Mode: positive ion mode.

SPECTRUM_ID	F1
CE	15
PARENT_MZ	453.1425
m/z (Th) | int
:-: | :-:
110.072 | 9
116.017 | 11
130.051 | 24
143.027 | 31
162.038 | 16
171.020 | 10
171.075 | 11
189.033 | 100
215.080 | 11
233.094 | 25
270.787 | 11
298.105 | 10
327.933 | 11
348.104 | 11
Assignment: Small ions: 130.051 C5H8NO3+, 110.072 C5H8N3+. Candidate ion formulas, none certain: C19H25N4O7S+, score 0.38. Retention 446 s.

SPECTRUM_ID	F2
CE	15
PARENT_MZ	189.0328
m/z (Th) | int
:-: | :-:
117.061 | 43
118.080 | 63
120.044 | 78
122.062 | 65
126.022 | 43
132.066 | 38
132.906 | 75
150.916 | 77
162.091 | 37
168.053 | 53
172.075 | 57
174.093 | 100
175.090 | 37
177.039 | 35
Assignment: No confident match or formula. Retention 446 s.

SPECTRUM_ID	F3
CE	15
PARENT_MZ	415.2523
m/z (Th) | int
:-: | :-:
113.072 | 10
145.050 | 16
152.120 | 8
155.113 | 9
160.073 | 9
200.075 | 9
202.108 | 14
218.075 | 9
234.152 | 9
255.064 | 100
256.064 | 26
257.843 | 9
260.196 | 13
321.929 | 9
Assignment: Unknown. Retention 449 s.

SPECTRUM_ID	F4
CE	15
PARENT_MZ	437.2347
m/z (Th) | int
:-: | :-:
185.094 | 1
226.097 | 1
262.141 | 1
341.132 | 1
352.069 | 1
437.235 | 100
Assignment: Best ion formula, uncertain: C18H38NaO10+. Another ion of the same compound would help confirm this. Retention 451 s.

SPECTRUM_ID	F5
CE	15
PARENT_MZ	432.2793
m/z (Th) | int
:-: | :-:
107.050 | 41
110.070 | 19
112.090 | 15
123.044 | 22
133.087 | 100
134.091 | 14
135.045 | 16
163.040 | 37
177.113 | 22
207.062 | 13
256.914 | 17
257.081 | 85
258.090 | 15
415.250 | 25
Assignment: The ion is C18H42NO10+. A better scan would help confirm this. Retention 451 s.

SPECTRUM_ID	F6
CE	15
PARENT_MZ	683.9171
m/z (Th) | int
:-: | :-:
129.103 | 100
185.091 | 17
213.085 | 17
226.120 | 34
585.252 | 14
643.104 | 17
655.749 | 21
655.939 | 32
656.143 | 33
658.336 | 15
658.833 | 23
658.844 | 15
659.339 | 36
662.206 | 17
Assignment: Small ions: 129.103 C6H13N2O+. The spectrum may be mixed. Retention 452 s.

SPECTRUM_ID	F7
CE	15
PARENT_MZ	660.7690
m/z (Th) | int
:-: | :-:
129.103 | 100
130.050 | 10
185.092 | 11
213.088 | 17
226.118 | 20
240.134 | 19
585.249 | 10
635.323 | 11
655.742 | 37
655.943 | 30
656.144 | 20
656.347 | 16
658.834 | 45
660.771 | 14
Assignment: Small ions: 130.050 C5H8NO3+, 129.103 C6H13N2O+. The spectrum may be mixed. Retention 454 s.

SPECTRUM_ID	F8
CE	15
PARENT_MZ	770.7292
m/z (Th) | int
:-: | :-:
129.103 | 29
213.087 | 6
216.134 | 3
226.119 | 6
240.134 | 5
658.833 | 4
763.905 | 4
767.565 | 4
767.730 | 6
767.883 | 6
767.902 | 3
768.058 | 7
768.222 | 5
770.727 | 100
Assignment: Small ions: 129.103 C6H13N2O+. The spectrum may be mixed. Retention 455 s.

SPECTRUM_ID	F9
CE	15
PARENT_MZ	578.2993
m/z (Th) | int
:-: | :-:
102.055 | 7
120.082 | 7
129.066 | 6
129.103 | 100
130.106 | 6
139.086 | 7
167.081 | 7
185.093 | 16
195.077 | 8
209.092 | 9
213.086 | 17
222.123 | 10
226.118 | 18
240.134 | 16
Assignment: Small ions: 129.103 C6H13N2O+, 129.066 C5H9N2O2+, 120.082 C8H10N+, 102.055 C4H8NO2+. The spectrum may be mixed. Retention 456 s.

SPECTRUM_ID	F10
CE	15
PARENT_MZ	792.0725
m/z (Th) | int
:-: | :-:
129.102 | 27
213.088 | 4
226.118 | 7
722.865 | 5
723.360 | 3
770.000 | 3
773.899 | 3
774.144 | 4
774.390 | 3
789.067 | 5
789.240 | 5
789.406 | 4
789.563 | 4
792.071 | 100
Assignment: Small ions: 129.102 C6H13N2O+. The spectrum may be mixed. Retention 456 s.

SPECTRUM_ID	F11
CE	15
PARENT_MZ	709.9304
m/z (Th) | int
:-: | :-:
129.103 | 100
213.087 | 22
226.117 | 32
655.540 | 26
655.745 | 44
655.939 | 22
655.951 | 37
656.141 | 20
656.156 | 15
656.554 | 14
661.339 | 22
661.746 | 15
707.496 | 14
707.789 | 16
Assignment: Small ions: 129.103 C6H13N2O+. The spectrum may be mixed. Retention 458 s.

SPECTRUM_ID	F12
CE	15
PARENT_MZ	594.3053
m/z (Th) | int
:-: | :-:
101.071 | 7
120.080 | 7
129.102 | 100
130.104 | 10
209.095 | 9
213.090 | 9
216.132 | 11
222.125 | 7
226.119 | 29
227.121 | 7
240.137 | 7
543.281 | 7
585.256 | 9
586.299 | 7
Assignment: Small ions: 101.071 C4H9N2O+. The spectrum may be mixed. Retention 458 s.

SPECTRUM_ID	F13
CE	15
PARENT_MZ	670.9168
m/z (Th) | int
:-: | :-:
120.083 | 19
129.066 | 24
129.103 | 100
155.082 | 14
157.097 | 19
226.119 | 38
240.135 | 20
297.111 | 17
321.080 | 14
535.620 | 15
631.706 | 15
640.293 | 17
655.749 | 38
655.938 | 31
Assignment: Small ions: 157.097 C7H13N2O2+, 155.082 C7H11N2O2+, 129.103 C6H13N2O+, 129.066 C5H9N2O2+. The spectrum may be mixed. Retention 461 s.

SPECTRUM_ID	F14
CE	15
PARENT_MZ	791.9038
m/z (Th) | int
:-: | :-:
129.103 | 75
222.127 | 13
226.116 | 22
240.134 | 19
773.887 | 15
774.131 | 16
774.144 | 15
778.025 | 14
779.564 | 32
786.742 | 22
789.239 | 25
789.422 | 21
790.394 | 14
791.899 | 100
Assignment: Likely multiply charged ion. Another ion of the same compound would help confirm this. Estimated probability 0.90. The spectrum may be mixed. Retention 463 s.

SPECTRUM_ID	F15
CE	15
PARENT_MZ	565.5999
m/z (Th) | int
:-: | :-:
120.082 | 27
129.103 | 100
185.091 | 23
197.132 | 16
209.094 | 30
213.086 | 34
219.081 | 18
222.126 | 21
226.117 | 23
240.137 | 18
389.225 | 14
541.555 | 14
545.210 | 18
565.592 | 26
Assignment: Likely multiply charged ion. Another ion of the same compound would help confirm this. Estimated probability 0.90. The spectrum may be mixed. Retention 464 s.

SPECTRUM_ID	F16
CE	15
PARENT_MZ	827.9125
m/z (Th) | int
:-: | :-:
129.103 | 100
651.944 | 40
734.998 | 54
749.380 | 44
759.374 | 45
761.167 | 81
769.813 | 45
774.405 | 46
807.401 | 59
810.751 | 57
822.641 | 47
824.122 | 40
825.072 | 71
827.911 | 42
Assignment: Likely multiply charged ion. Another ion of the same compound would help confirm this. Estimated probability 0.90. The spectrum may be mixed. Retention 464 s.

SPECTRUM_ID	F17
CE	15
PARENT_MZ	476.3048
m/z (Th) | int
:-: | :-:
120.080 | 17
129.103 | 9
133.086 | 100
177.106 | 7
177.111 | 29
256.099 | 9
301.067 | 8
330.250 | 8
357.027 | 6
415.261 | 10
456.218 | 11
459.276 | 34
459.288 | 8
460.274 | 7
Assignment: [M+NH4]+ of C20H42O11; best candidate, uncertain: decaethylene glycol, OCCOCCOCCOCCOCCOCCOCCOCCOCCOCCO. Estimated probability 0.53. Retention 479 s.
Possible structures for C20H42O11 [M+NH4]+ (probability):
- decaethylene glycol, OCCOCCOCCOCCOCCOCCOCCOCCOCCOCCO, p=0.53
- not listed, p=0.47
Peak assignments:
- 460.274 C19H42NO11+
- 133.086 C6H13O3+

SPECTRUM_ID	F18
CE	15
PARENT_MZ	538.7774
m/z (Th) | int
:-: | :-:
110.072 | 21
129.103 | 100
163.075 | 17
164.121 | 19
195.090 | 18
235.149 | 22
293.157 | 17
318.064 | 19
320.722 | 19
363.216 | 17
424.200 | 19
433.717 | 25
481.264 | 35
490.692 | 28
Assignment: Small ions: 129.103 C6H13N2O+. The spectrum may be mixed. Retention 482 s.

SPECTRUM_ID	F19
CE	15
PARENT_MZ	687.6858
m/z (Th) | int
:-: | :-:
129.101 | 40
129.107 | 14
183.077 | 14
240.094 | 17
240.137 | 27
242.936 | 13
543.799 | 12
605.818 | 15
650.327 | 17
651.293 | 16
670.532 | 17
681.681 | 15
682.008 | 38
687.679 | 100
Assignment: Unassigned. The spectrum may be mixed. Retention 485 s.

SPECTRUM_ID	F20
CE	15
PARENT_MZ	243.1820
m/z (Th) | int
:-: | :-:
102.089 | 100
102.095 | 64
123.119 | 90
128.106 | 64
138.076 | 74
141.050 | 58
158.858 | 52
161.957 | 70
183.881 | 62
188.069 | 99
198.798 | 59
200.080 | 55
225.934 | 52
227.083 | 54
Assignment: Unassigned. Retention 488 s.

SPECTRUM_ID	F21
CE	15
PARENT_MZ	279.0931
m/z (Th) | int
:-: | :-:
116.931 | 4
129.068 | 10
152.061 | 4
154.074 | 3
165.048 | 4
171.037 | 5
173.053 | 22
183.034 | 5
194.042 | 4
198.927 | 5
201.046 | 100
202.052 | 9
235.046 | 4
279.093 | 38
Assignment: [M+H]+ of C18H15OP; best candidate, uncertain: Triphenylphosphine oxide, O=P(c1ccccc1)(c1ccccc1)c1ccccc1. Likely class: Benzene and substituted derivatives. A better scan would help confirm this. Estimated probability 0.51. Retention 494 s.
Possible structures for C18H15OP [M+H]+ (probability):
- Triphenylphosphine oxide, O=P(c1ccccc1)(c1ccccc1)c1ccccc1, p=0.51
- 5-phenyl-8,9-dihydrobenzo[b]phosphindole 5-oxide, O=P1(c2ccccc2)C2=C(CCC=C2)c2ccccc21, p=0.06
- 2-diphenylphosphanylphenol, Oc1ccccc1P(c1ccccc1)c1ccccc1, p=0.04
- not listed, p=0.39
Peak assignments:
- 279.093 precursor
- 201.046 C12H10OP+
- 165.048 C9H10OP+

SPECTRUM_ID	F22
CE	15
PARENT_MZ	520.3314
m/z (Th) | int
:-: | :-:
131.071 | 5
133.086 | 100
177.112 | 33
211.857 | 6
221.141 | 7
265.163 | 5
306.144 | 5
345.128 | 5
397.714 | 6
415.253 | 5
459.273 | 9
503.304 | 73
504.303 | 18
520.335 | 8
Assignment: Likely undecaethylene glycol, OCCOCCOCCOCCOCCOCCOCCOCCOCCOCCOCCO (C22H46O12, [M+NH4]+). A better scan would help confirm this. Estimated probability 0.76. Retention 508 s.
Possible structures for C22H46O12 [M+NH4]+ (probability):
- undecaethylene glycol, OCCOCCOCCOCCOCCOCCOCCOCCOCCOCCOCCO, p=0.76
- not listed, p=0.24
Peak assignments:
- 520.335 precursor
- 504.303 C21H46NO12+
- 415.253 C18H39O10+ (piece *OCCOCCOCCOCCOCCOCCOCCOCCOCCO)
- 177.112 C8H17O4+ (piece *CCOCCOCCOCCO)
- 133.086 C6H13O3+ (piece *CCOCCOCCO)
- 131.071 C6H11O3+

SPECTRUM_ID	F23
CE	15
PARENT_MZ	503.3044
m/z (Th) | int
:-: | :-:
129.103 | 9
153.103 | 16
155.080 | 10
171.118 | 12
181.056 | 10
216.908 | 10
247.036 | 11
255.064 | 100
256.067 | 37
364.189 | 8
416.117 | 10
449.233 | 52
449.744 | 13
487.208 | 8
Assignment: Best ion formula, uncertain: C22H47O12+. Another ion of the same compound would help confirm this. Some main peaks are unassigned, so the spectrum may be mixed. Retention 511 s.

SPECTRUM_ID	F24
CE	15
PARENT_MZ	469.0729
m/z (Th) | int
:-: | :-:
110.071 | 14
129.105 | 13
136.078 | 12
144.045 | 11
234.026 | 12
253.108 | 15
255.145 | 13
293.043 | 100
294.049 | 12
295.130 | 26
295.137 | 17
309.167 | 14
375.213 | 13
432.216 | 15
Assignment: Best ion formula, uncertain: C21H18NaO11+. Some main peaks are unassigned, so the spectrum may be mixed. Retention 515 s.

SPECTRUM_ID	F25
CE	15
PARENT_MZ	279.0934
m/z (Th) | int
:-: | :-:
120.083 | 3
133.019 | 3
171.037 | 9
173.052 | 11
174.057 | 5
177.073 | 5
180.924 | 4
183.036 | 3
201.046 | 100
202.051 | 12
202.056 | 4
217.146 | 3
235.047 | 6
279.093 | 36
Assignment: [M+H]+ of C18H15OP; best candidate, uncertain: Triphenylphosphine oxide, O=P(c1ccccc1)(c1ccccc1)c1ccccc1. Likely class: Benzene and substituted derivatives. A better scan would help confirm this. Estimated probability 0.69. The spectrum may be mixed. Retention 518 s.
Possible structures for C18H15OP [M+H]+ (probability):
- Triphenylphosphine oxide, O=P(c1ccccc1)(c1ccccc1)c1ccccc1, p=0.69
- not listed, p=0.31
Peak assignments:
- 279.093 precursor
- 201.046 C12H10OP+

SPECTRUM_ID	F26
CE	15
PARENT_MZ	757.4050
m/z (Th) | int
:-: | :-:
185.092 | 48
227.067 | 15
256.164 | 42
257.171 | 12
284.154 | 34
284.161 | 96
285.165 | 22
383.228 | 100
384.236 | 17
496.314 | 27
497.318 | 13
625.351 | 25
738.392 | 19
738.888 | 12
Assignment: Likely siloxane background ion. A better scan would help confirm this. Estimated probability 0.93. The spectrum may be mixed. Retention 527 s.

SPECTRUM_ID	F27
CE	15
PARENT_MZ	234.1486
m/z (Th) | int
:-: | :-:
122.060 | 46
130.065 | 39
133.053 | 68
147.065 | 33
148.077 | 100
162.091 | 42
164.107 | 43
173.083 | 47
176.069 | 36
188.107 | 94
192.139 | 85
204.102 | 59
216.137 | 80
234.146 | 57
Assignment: The ion is C14H20NO2+. A better scan would help confirm this. Estimated probability 0.97. Retention 531 s.
Peak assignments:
- 204.102 C12H14NO2+
- 192.139 C12H18NO+
- 173.083 C11H11NO+•
- 164.107 C10H14NO+
- 148.077 C9H10NO+
- 133.053 C8H7NO+•
- 130.065 C9H8N+
- 122.060 C7H8NO+

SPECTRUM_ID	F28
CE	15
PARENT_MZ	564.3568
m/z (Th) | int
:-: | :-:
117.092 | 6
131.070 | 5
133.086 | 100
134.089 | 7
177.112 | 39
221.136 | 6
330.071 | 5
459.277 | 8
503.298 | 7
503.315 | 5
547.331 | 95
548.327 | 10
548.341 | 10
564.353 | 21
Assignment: Likely dodecaethylene glycol, OCCOCCOCCOCCOCCOCCOCCOCCOCCOCCOCCOCCO (C24H50O13, [M+NH4]+). A better scan would help confirm this. Estimated probability 0.79. Retention 535 s.
Possible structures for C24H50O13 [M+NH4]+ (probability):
- dodecaethylene glycol, OCCOCCOCCOCCOCCOCCOCCOCCOCCOCCOCCOCCO, p=0.79
- not listed, p=0.21
Peak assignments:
- 548.327 C23H50NO13+
- 177.112 C8H17O4+ (piece *CCOCCOCCOCCO)
- 133.086 C6H13O3+ (piece *CCOCCOCCO)
- 131.070 C6H11O3+
- 117.092 C6H13O2+

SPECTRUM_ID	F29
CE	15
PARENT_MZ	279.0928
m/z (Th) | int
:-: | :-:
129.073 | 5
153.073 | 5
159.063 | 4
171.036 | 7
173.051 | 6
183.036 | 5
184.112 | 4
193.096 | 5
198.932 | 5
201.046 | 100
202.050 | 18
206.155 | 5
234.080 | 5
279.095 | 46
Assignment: [M+H]+ of C18H15OP; best candidate, uncertain: Triphenylphosphine oxide, O=P(c1ccccc1)(c1ccccc1)c1ccccc1. Likely class: Benzene and substituted derivatives. A better scan would help confirm this. Estimated probability 0.69. Retention 541 s.
Possible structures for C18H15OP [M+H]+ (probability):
- Triphenylphosphine oxide, O=P(c1ccccc1)(c1ccccc1)c1ccccc1, p=0.69
- not listed, p=0.31
Peak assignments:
- 279.095 precursor
- 201.046 C12H10OP+

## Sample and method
MS platform: Waters SYNAPT G2-S
